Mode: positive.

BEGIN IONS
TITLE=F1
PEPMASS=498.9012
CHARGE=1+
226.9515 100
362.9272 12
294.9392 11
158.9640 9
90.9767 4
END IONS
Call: Reads as inorganic or metal-containing ion. Eluted at 10.6 min.

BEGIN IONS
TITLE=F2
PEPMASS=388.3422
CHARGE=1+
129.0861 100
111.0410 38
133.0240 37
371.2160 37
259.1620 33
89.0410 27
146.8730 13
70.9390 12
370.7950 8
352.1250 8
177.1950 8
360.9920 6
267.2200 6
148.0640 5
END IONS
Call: The ion is C22H46NO4+. Another ion of the same compound would help confirm this. Some main peaks are unassigned, so the spectrum may be mixed. Eluted at 10.6 min.

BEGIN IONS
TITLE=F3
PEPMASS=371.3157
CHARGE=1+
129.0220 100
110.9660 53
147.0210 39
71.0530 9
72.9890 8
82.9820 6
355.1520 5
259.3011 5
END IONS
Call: The ion is C22H43O4+. A better scan would help confirm this. Some main peaks are unassigned, so the spectrum may be mixed. Eluted at 10.6 min.

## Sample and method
Species: Komagataella phaffii
Acquired on: Orbitrap ID-X
This injection: material: yeast cells; method: reverse phase, positive mode, MSn (MS3) on Orbitrap ID-X
Dataset: Komagataella phaffii lipids RP IDX
Tags: yeast, RP, lipids
Accession: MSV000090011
